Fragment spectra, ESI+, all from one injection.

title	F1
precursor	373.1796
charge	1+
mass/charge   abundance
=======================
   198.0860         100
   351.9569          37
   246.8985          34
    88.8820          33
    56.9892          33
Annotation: Best ion formula, uncertain: C12H26N6NaO6+. Another ion of the same compound would help confirm this. Much of the strong signal is not assigned to this ion. Retention 765 s. Collision energy 53.

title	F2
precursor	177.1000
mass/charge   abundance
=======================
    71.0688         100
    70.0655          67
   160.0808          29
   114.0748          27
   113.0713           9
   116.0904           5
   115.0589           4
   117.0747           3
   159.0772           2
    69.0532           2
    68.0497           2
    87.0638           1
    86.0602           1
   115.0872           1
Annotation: No confident formula. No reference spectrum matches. The spectrum may be mixed. Retention 765 s. Collision energy 53.

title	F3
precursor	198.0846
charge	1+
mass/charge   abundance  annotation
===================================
    70.0655         100    C4H8N+
   159.0770          34 C6H11N2O3+ (loss of H2NNa)
   113.0713          26 C5H9N2O+ (loss of CH4NNaO2)
   114.0553           6 C5H8NO2+ (loss of CH5N2NaO)
   115.0870           4
    68.0498           3
    86.0603           2
   116.0710           2
    96.0447           1
Annotation: [M+Na]+ of C6H13N3O3, probably Citrulline, NC(=O)NCCCC(N)C(=O)O. Class: Carboxylic acids and derivatives. Another ion of the same compound would help confirm this. Retention 765 s. Collision energy 53.

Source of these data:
Organism: Rattus norvegicus
Mass spectrometer: Thermo Q Exactive Orbitrap
Run details: material: serum; treatment: vehicle (saline); time: 3 weeks treatment; health: chronic social isolation (depression model); group: Chronic social isolation; chromatography: HILIC; SeQuant ZIC-HILIC (150 x 2.1mm,5um)
Project: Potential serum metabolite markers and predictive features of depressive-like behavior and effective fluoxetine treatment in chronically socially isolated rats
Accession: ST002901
